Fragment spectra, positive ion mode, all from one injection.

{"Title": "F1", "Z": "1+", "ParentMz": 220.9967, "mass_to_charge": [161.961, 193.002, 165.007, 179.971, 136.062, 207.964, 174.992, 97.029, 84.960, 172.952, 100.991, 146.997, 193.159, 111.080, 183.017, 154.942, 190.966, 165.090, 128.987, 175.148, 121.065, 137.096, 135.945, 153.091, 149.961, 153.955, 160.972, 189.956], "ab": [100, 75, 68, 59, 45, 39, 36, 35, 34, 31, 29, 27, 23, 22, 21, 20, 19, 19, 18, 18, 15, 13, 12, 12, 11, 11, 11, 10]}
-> Precursor loses CO to 193.002, CH2O2 to 174.992, C2H2O3 to 146.997. Retention time: 1.1 min.

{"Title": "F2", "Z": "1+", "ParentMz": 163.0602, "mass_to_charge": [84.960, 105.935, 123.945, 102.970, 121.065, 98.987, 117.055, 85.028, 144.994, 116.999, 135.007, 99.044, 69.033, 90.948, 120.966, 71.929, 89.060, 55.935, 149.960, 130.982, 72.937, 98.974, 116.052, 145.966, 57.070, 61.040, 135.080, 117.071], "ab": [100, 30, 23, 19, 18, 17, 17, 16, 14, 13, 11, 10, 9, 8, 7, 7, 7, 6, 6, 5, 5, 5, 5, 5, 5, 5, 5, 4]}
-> Ion formula probably C6H11O5+. Some main peaks are unassigned, so the spectrum may be mixed. Retention time: 0.7 min.

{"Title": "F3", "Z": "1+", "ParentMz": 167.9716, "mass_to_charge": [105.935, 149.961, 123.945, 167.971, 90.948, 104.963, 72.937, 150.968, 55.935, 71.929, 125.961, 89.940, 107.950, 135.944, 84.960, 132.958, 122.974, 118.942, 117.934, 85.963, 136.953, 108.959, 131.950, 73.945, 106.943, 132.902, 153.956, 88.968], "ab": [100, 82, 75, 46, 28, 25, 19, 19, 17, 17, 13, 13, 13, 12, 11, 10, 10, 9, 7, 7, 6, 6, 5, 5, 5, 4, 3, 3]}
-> Likely inorganic or metal-containing ion. Retention time: 2.0 min.

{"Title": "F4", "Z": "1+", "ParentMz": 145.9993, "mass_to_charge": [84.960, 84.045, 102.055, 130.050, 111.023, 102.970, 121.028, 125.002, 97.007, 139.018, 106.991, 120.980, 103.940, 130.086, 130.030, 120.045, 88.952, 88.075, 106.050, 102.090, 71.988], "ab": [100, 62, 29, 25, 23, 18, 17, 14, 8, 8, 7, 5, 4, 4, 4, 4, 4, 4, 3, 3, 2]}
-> Unknown. Retention time: 0.8 min.

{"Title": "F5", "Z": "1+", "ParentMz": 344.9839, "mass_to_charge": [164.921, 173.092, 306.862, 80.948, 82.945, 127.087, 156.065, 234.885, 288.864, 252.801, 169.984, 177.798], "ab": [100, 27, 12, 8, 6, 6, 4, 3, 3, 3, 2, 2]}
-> Likely inorganic or metal-containing ion. Retention time: 0.7 min.

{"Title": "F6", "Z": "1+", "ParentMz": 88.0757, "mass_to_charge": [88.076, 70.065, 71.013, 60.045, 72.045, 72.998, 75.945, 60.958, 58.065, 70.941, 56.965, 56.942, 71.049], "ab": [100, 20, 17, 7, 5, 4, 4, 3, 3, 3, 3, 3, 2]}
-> Ion C4H10NO+, likely [M+H]+ of C4H9NO; structure open. Retention time: 2.5 min.

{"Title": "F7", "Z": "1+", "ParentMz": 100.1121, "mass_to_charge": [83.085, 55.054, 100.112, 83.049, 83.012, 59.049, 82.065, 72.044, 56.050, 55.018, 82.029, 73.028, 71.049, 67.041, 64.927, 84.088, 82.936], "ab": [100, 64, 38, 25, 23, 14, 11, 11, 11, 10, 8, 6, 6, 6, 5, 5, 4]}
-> Tentatively Cyclohexylamine, NC1CCCCC1 (C6H13N, [M+H]+). This scan alone may not settle the call. Retention time: 1.5 min.
Peak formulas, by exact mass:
55.054 C4H7+ (loss of C2H7N)
56.050 C3H6N+ (loss of C3H8)
83.085 C6H11+ (loss of NH3)
100.112 C6H14N+ (precursor)
Ranked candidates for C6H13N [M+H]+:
0.57 Cyclohexylamine, NC1CCCCC1
0.43 something else

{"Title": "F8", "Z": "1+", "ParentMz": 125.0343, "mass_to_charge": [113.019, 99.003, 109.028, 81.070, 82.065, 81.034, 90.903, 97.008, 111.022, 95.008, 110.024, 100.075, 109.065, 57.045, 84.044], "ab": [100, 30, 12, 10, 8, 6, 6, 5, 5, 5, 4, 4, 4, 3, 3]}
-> No confident match or formula. Retention time: 2.3 min.

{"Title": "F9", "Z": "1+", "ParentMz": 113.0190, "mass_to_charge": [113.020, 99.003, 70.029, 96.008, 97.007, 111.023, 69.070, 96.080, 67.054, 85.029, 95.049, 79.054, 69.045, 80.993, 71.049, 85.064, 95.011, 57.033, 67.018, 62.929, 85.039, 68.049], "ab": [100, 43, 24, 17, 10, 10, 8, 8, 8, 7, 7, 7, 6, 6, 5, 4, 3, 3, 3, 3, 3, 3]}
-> Precursor loses CH4O to 80.993. Retention time: 1.1 min.

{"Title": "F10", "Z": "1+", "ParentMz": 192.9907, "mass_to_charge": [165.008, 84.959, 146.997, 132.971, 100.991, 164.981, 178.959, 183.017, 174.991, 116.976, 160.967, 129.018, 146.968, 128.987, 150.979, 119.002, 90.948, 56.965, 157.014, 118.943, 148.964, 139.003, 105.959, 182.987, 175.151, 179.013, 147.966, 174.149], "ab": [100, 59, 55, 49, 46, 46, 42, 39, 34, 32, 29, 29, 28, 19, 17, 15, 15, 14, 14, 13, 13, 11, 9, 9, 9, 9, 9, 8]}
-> Likely inorganic or metal-containing ion. Retention time: 1.2 min.

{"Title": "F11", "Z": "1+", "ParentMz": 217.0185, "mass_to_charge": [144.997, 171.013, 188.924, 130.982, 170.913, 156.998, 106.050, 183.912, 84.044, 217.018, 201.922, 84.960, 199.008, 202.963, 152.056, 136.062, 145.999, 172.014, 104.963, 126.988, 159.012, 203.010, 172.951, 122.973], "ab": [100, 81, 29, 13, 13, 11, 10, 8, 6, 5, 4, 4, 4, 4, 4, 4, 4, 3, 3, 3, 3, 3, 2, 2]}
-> Precursor loses CH2O2 to 171.013, C2H4O2 to 156.998. Retention time: 1.1 min.

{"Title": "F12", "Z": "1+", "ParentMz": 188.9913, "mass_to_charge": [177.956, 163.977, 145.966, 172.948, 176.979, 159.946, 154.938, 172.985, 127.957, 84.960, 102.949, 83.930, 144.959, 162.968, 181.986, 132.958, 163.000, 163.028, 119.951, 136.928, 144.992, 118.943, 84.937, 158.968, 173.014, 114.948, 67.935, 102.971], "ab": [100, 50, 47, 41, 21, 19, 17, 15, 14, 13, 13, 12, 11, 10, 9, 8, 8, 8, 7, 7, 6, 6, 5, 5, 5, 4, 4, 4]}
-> Likely inorganic or metal-containing ion. Retention time: 2.4 min.

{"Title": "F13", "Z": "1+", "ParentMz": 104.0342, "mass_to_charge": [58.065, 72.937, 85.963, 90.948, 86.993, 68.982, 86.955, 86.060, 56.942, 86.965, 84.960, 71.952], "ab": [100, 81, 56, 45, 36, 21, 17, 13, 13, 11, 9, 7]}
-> Ion formula probably C3H6NO3+. Some main peaks are unassigned, so the spectrum may be mixed. Retention time: 1.5 min.

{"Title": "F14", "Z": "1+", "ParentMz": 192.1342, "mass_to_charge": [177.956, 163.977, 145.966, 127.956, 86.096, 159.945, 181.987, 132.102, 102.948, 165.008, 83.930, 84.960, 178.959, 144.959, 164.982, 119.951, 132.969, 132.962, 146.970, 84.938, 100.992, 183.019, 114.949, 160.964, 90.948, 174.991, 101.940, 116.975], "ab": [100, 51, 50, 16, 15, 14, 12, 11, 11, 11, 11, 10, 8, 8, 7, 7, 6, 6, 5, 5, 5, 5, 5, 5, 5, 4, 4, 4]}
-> Unassigned. Retention time: 2.0 min.

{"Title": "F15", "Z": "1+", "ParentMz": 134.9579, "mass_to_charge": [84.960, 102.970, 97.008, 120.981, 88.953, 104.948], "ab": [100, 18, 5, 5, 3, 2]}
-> Likely inorganic or metal-containing ion. Retention time: 1.1 min.

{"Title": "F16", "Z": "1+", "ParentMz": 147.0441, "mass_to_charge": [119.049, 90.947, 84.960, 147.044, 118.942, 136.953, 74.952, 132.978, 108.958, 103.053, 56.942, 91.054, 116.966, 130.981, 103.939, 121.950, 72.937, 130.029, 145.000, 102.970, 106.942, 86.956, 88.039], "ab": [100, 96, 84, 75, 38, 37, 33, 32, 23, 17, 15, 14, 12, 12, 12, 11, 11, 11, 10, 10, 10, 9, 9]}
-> Composition C9H7O2+; not identified further. Possibly formed in the source. Some main peaks are unassigned, so the spectrum may be mixed. Retention time: 1.6 min.

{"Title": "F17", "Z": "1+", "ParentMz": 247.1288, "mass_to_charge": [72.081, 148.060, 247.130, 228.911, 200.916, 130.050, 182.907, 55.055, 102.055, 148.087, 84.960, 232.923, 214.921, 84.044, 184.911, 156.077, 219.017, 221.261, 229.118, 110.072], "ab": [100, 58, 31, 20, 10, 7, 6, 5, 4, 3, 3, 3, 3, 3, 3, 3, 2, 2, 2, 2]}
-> Likely Val-Glu, CC(C)C(N)C(=O)NC(CCC(=O)O)C(=O)O or a close isomer (C10H18N2O5, [M+H]+). Retention time: 1.2 min.
Peak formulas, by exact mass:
55.055 C4H7+
72.081 C4H10N+
130.050 C5H8NO3+
148.060 C5H10NO4+ (loss of C5H9NO)
247.130 C10H19N2O5+ (precursor)
Ranked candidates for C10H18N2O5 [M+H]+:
0.79 Val-Glu, CC(C)C(N)C(=O)NC(CCC(=O)O)C(=O)O
0.21 something else

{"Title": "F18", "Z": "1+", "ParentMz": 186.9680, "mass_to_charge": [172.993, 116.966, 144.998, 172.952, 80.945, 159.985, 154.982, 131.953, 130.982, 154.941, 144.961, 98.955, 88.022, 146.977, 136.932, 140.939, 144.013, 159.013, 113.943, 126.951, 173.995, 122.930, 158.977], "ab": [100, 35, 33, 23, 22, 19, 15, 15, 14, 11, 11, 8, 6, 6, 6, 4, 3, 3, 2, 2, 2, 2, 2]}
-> Likely inorganic or metal-containing ion. Retention time: 0.8 min.

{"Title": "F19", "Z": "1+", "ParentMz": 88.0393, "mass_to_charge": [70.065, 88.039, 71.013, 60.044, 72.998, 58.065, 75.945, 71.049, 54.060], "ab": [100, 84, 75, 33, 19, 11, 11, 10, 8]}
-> Ion C3H6NO2+, likely [M+H]+ of C3H5NO2; structure open. Retention time: 2.3 min.

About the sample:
Organism: Mus musculus
Instrument: Q Exactive HF
Material: pancreatic islets
Data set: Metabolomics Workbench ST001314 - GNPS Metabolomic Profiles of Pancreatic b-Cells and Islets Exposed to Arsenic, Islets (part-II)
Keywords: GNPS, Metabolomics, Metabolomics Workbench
